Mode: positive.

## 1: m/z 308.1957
M [5 to 20%]: 136.1016, 137.0525, 138.1115, 177.1010 [C10H13N2O+ (loss of C6H13NO2)], 205.1708 [C13H21N2+ (loss of C3H5NO3)], 264.2083 [C15H26N3O+ (loss of CO2)], 266.1844 [C14H24N3O2+ (loss of C2H2O)], 308.1966 [C16H26N3O3+ (precursor)]
S [20 to 50%]: 221.1658 [C13H21N2O+ (loss of C3H5NO2)]
VS [over 50%]: 137.1066 [C8H13N2+ (loss of C8H13NO3)]
What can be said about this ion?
Ion C16H26N3O3+, likely [M+H]+ of C16H25N3O3; structure open. This scan alone may not settle the call. Estimated probability 0.84. Retention time: 2.5 min.

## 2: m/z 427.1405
M [5 to 20%]: 98.0621, 120.0788, 148.0462, 158.0806 [C7H12NO3+], 201.0984 [C7H13N4O3+], 244.0878 [C10H16N2O3S+•]
S [20 to 50%]: 145.0296, 177.0578 [C7H13O3S+]
VS [over 50%]: 136.0620 [C5H6N5+], 144.0650 [C6H10NO3+]
Identity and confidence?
Ion C16H23N6O6S+, likely [M+H]+ of C16H22N6O6S; structure open. Class: 5'-deoxyribonucleosides. This scan alone may not settle the call. Estimated probability 0.90. Retention time: 2.6 min.
Ranked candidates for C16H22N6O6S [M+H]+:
  CC(=O)NC(CCSCC1OC(n2cnc3c(N)ncnc32)C(O)C1O)C(=O)O (in silico): 0.17
  not listed: 0.83

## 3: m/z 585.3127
M [5 to 20%]: 319.1681 [C22H23O2+], 531.2794 [C27H39N4O7+ (loss of 3 H2O)]
S [20 to 50%]: 248.1495 [C11H22NO5+], 291.1715 [C16H23N2O3+], 311.1794, 549.2949
VS [over 50%]: 213.1239 [C10H17N2O3+], 230.1385 [C11H20NO4+], 309.1819 [C16H25N2O4+], 310.1769
Annotation?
Ion C27H45N4O10+, likely [M+H]+ of C27H44N4O10; structure open. Estimated probability 0.84. Retention time: 2.9 min.
Ranked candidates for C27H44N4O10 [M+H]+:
  CC(C)CC(NCC(=O)C(O)C(O)C(O)CO)C(=O)N1CCCC1C(=O)N1CCCC1C(=O)N1CCCC1C(=O)O (in silico): 0.11
  CCC(C)C(NCC(=O)C(O)C(O)C(O)CO)C(=O)N1CCCC1C(=O)N1CCCC1C(=O)N1CCCC1C(=O)O (in silico): 0.03
  not listed: 0.86

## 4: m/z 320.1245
S [20 to 50%]: 118.0629, 120.0798 [C8H10N+], 130.0644 [C9H8N+ (loss of C6H10N2O5)], 132.0822, 144.0803 [C10H10N+ (loss of C5H8N2O5)], 151.1227 [C9H15N2+ (loss of C6H3NO5)], 159.0909 [C10H11N2+ (loss of C5H7NO5)], 170.0599 [C11H8NO+ (loss of C4H10N2O4)], 188.0701 [C11H10NO2+ (loss of C4H8N2O3)]
VS [over 50%]: 146.0589 [C9H8NO+ (loss of C6H10N2O4)]
Annotation?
Ion C15H18N3O5+, likely [M+H]+ of C15H17N3O5; structure open. Class: Carboxylic acids and derivatives. This scan alone may not settle the call. Estimated probability 0.90. Retention time: 3.0 min.

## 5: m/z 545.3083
M [5 to 20%]: 116.0713 [C5H10NO2+], 123.0550 [C6H7N2O+], 126.0554 [C6H8NO2+], 167.1201, 195.1131 [C10H15N2O2+], 214.1259, 236.1409, 311.1784
VS [over 50%]: 213.1225 [C10H17N2O3+], 310.1764 [C15H24N3O4+]
Which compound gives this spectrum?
Ion C27H41N6O6+, likely [M+H]+ of C27H40N6O6; structure open. Estimated probability 0.77. Retention time: 3.2 min.

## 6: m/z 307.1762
M [5 to 20%]: 96.0465, 134.0313, 134.0557 [C3H8N3O3+ (loss of C12H15N)], 146.0289, 159.0984
S [20 to 50%]: 110.0710 [C5H8N3+ (loss of C10H15NO3)], 117.0334 [C8H5O+ (loss of C7H18N4O2)], 149.0590 [C9H9O2+ (loss of C6H14N4O)]
VS [over 50%]: 145.0283 [C9H5O2+ (loss of C6H18N4O)], 177.0542 [C10H9O3+ (loss of C5H14N4)]
What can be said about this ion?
Ion C15H23N4O3+, likely [M+H]+ of C15H22N4O3; structure open. Estimated probability 0.89. Retention time: 3.3 min.
Ranked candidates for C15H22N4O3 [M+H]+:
  Feruloyl agmatine, COc1cc(C=CC(=O)NCCCCNC(=N)N)ccc1O: 0.38
  not listed: 0.62

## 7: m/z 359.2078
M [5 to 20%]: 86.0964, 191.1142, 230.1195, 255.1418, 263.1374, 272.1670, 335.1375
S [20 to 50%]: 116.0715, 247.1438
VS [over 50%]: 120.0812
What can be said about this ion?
Fragments with one fitting formula: 120.0812 C8H10N+, 86.0964 C5H12N+. Commonly read as 120.0812 (phenylalanine immonium), though other structures fit. Retention time: 3.4 min.

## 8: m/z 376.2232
M [5 to 20%]: 86.0963 [C5H12N+], 103.0558, 130.0659 [C9H8N+], 132.0782, 159.0911 [C10H11N2+], 223.0895, 233.1638 [C14H21N2O+ (loss of C6H9NO3)], 251.0770
S [20 to 50%]: 116.0711 [C5H10NO2+]
VS [over 50%]: 120.0803 [C8H10N+]
What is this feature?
Ion C20H30N3O4+, likely [M+H]+ of C20H29N3O4; structure open. Estimated probability 0.80. Retention time: 3.5 min.
Ranked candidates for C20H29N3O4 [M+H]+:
  Leu-Phe-Pro, CC(C)CC(N)C(=O)NC(Cc1ccccc1)C(=O)N1CCCC1C(=O)O: 0.18
  Ile-Phe-Pro, CCC(C)C(N)C(=O)NC(Cc1ccccc1)C(=O)N1CCCC1C(=O)O: 0.10
  Phe-Ile-Pro, CCC(C)C(NC(=O)C(N)Cc1ccccc1)C(=O)N1CCCC1C(=O)O: 0.08
  Phe-Leu-Pro, CC(C)CC(NC(=O)C(N)Cc1ccccc1)C(=O)N1CCCC1C(=O)O: 0.06
  not listed: 0.58

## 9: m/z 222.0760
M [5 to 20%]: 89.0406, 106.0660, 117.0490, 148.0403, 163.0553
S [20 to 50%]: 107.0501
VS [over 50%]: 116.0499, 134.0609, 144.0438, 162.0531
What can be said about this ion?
Best ion formula, uncertain: C11H12NO4+. This scan alone may not settle the call. Retention time: 3.5 min.

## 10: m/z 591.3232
S [20 to 50%]: 204.0844, 222.1005 [C11H14N2O3+•], 251.1386 [C13H19N2O3+], 279.1324 [C14H19N2O4+], 309.1448 [C15H21N2O5+], 345.1655 [C15H25N2O7+]
VS [over 50%]: 281.1529 [C19H21O2+], 299.1610 [C14H23N2O5+], 317.1728, 327.1561 [C15H23N2O6+]
What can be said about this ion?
Ion C26H47N4O11+, likely [M+H]+ of C26H46N4O11; structure open. Estimated probability 0.74. Retention time: 3.6 min.

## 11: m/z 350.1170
M [5 to 20%]: 110.0721, 120.0772 [C3H10N3O2+], 144.0806 [C10H10N+], 148.0733, 162.0399, 163.0494 [C8H7N2O2+ (loss of C8H13NO2S)], 242.1180 [C15H16NO2+ (loss of CH4N2O2S)]
S [20 to 50%]: 146.0630 [C6H12NOS+]
VS [over 50%]: 114.0365 [C5H8NS+], 160.0418 [C6H10NO2S+ (loss of C10H10N2O2)]
What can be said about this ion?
[M+H]+ of C16H19N3O4S; probably Ampicillin, CC1(C)SC2C(NC(=O)C(N)c3ccccc3)C(=O)N2C1C(=O)O or a near isomer. Estimated probability 0.80. Retention time: 3.6 min.
Ranked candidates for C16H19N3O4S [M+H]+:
  Ampicillin, CC1(C)SC2C(NC(=O)C(N)c3ccccc3)C(=O)N2C1C(=O)O: 0.80
  CC1(C)SC(C2NC(=O)C(c3ccccc3)NC2=O)NC1C(=O)O: 0.10
  not listed: 0.10

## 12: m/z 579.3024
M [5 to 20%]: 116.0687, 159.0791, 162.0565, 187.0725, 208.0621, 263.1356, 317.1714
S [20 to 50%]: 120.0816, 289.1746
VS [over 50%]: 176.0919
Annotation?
Fragments with one fitting formula: 120.0816 C8H10N+. Commonly read as 120.0816 (phenylalanine immonium), though other structures fit. Retention time: 3.7 min.

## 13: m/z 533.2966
M [5 to 20%]: 130.0858 [C6H12NO2+]
S [20 to 50%]: 112.0748 [C6H10NO+], 116.0711 [C5H10NO2+], 120.0810 [C8H10N+], 132.0652 [C5H10NO3+], 243.1716 [C15H21N3+•], 245.1483 [C11H21N2O4+], 253.1545 [C13H21N2O3+]
VS [over 50%]: 225.1588 [C12H21N2O2+], 263.1389 [C14H19N2O3+]
What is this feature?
Ion C27H41N4O7+, likely [M+H]+ of C27H40N4O7; structure open. Estimated probability 0.72. Retention time: 3.7 min.

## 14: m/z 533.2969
S [20 to 50%]: 116.0717, 120.0808 [C8H10N+], 130.0851, 132.0660 [C5H10NO3+], 177.0554 [C10H9O3+], 243.1687 [C12H23N2O3+], 253.1544 [C13H21N2O3+]
VS [over 50%]: 225.1609 [C12H21N2O2+], 245.1500 [C11H21N2O4+], 263.1367
Identity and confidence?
Ion C27H41N4O7+, likely [M+H]+ of C27H40N4O7; structure open. Estimated probability 0.71. Retention time: 3.8 min.

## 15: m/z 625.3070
M [5 to 20%]: 251.1398 [C13H19N2O3+], 279.1324 [C14H19N2O4+], 317.1727, 327.1532 [C15H23N2O6+]
S [20 to 50%]: 263.1385 [C14H19N2O3+], 281.1509 [C14H21N2O4+], 299.1626 [C19H23O3+], 309.1465, 623.0314
VS [over 50%]: 622.0290
Best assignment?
Ion C29H45N4O11+, likely [M+H]+ of C29H44N4O11; structure open. Estimated probability 0.74. Retention time: 3.8 min.

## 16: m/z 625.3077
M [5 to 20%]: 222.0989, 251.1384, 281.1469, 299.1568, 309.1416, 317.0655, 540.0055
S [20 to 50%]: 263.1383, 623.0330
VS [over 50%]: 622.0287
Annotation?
Ion C29H45N4O11+, likely [M+H]+ of C29H44N4O11; structure open. Some main peaks are unassigned, so the spectrum may be mixed. Retention time: 3.8 min.

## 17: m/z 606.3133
S [20 to 50%]: 116.0725, 120.0787, 195.0745, 231.0993 [C12H13N3O2+•], 264.1413
VS [over 50%]: 177.0542 [C10H9O3+], 187.1431 [C9H19N2O2+], 213.0877 [C9H13N2O4+], 215.1368, 263.1384 [C14H19N2O3+]
Which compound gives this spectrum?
Ion C29H44N5O9+, likely [M+H]+ of C29H43N5O9; structure open. This scan alone may not settle the call. Estimated probability 0.92. Retention time: 3.8 min.

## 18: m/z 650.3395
M [5 to 20%]: 116.0725, 229.1188 [C10H17N2O4+], 274.1386 [C11H20N3O5+], 342.2028 [C16H28N3O5+], 363.2084
S [20 to 50%]: 250.1301 [C11H16N5O2+], 263.1376 [C14H19N2O3+], 360.2133 [C16H30N3O6+], 388.2102 [C22H30NO5+]
VS [over 50%]: 247.1277 [C10H19N2O5+]
Best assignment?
Ion C31H48N5O10+, likely [M+H]+ of C31H47N5O10; structure open. Class: Carboxylic acids and derivatives. Estimated probability 0.78. Retention time: 3.8 min.

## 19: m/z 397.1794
M [5 to 20%]: 148.0746 [C9H10NO+], 176.1068 [C11H14NO+], 188.1073 [C12H14NO+], 192.1068, 193.1403, 204.1006 [C12H14NO2+ (loss of C7H15NO3S)], 235.1481
S [20 to 50%]: 192.1369 [C12H18NO+], 216.1373 [C14H18NO+ (loss of C5H11NO4S)]
VS [over 50%]: 234.1474 [C14H20NO2+ (loss of C5H9NO3S)]
Identity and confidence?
Best ion formula, uncertain: C19H29N2O5S+. Estimated probability 0.56. Retention time: 3.9 min.

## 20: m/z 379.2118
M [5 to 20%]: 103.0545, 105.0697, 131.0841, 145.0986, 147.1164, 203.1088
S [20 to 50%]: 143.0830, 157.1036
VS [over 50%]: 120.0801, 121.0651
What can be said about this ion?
Fragments with one fitting formula: 147.1164 C11H15+, 121.0651 C8H9O+, 120.0801 C8H10N+, 105.0697 C8H9+, 103.0545 C8H7+. Commonly read as 120.0801 (phenylalanine immonium), though other structures fit. Retention time: 3.9 min.

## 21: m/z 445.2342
M [5 to 20%]: 120.0792, 136.0737, 138.0629, 227.1089, 251.1468
S [20 to 50%]: 179.0719 [C13H9N+•], 267.1717, 271.0616
VS [over 50%]: 137.0597 [C8H9O2+], 250.1431 [C14H20NO3+ (loss of C10H13NO3)]
What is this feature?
Tentatively JBIR-94, COc1cc(CCC(=O)NCCCCNC(=O)CCc2ccc(O)c(OC)c2)ccc1O (C24H32N2O6, [M+H]+). Class: Phenols. This scan alone may not settle the call. Estimated probability 0.54. Retention time: 3.9 min.
Ranked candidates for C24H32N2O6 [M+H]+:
  JBIR-94, COc1cc(CCC(=O)NCCCCNC(=O)CCc2ccc(O)c(OC)c2)ccc1O: 0.54
  COc1ccc(CCC(=O)NCCCCNC(=O)CCc2ccc(OC)c(O)c2)cc1O (in silico): 0.03
  not listed: 0.43

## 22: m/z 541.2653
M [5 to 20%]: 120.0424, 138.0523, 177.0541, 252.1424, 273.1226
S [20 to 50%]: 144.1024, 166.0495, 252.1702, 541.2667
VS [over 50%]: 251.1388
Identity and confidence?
Fragments with one fitting formula: 144.1024 C7H14NO2+. Retention time: 4.1 min.

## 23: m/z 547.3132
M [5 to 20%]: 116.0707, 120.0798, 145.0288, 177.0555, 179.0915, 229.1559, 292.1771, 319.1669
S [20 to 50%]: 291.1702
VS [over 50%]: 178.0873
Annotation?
Ion C28H43N4O7+, likely [M+H]+ of C28H42N4O7; structure open. Retention time: 4.1 min.

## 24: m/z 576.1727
M [5 to 20%]: 120.0822, 166.1591 [C11H20N+], 177.0592, 208.0670, 255.1732 [C18H23O+], 297.1411, 315.1480, 473.2930
S [20 to 50%]: 175.0389 [C10H7O3+]
VS [over 50%]: 207.0648 [C11H11O4+]
Which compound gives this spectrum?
Best ion formula, uncertain: C27H30NO13+. This scan alone may not settle the call. Estimated probability 0.84. Retention time: 4.1 min.

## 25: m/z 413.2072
M [5 to 20%]: 86.0989, 110.0660, 147.0493, 162.0576, 178.0567, 181.0140 [C8H5O5+], 220.1303
S [20 to 50%]: 145.0287 [C9H5O2+], 228.0492
VS [over 50%]: 177.0549 [C10H9O3+]
Which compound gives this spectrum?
Ion C23H29N2O5+, likely [M+H]+ of C23H28N2O5; structure open. Class: Cinnamic acids and derivatives. Estimated probability 0.80. Retention time: 4.2 min.
Ranked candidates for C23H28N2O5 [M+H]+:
  COc1cc(C=CC(=O)NCCCCNC(=O)CCc2ccc(O)cc2)ccc1O (in silico): 0.20
  not listed: 0.80

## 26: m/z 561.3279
M [5 to 20%]: 116.0696 [C5H10NO2+], 120.0836, 160.0967 [C7H14NO3+], 193.1024, 229.1559, 263.1447, 306.1895, 333.1735
S [20 to 50%]: 305.1849 [C17H25N2O3+]
VS [over 50%]: 192.1016 [C11H14NO2+]
Annotation?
Ion C29H45N4O7+, likely [M+H]+ of C29H44N4O7; structure open. Estimated probability 0.89. Retention time: 4.2 min.

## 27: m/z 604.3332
M [5 to 20%]: 200.0927, 213.1311, 313.1747 [C15H25N2O5+]
S [20 to 50%]: 116.0706 [C5H10NO2+], 235.1105 [C17H15O+], 263.1339 [C9H19N4O5+], 295.1624, 323.1571, 376.1879
VS [over 50%]: 263.1031 [C13H15N2O4+]
What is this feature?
Ion C30H46N5O8+, likely [M+H]+ of C30H45N5O8; structure open. Estimated probability 0.77. Retention time: 4.2 min.

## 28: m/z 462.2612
W [up to 5%]: 126.0173, 136.0626, 197.1341
M [5 to 20%]: 86.0974, 173.1360, 200.1283 [C10H18NO3+]
S [20 to 50%]: 116.0712 [C5H10NO2+], 263.1386 [C14H19N2O3+ (loss of C10H17NO3)]
VS [over 50%]: 120.0812 [C8H10N+], 172.1336 [C9H18NO2+]
Best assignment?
Best ion formula, uncertain: C24H36N3O6+. Estimated probability 0.57. Retention time: 4.2 min.

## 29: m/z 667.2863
W [up to 5%]: 179.0697, 192.0759, 201.0524, 355.1195, 473.2309 [C30H33O5+ (loss of C5H10N2O6)]
M [5 to 20%]: 145.0274 [C9H5O2+], 178.0581, 210.0853
S [20 to 50%]: 209.0809 [C11H13O4+]
VS [over 50%]: 177.0546 [C10H9O3+]
Which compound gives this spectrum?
Best ion formula, uncertain: C35H43N2O11+. Estimated probability 0.75. Retention time: 4.3 min.

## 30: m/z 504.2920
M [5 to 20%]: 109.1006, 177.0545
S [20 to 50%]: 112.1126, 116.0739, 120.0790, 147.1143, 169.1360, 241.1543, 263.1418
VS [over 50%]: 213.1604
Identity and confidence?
Fragments with one fitting formula: 112.1126 C7H14N+, 109.1006 C8H13+. Retention time: 4.3 min.

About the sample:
Sample origin: Mus musculus
Mass spectrometer: maXis
Preparation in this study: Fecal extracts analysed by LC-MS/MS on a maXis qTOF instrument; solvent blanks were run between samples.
Treatment: antibiotics (ampicillin, vancomycin, neomycin, metronidazole) and bile acid gavage
Time: 48 hours
Method: maXis qTOF, LC-MS/MS
Material: feces
Title: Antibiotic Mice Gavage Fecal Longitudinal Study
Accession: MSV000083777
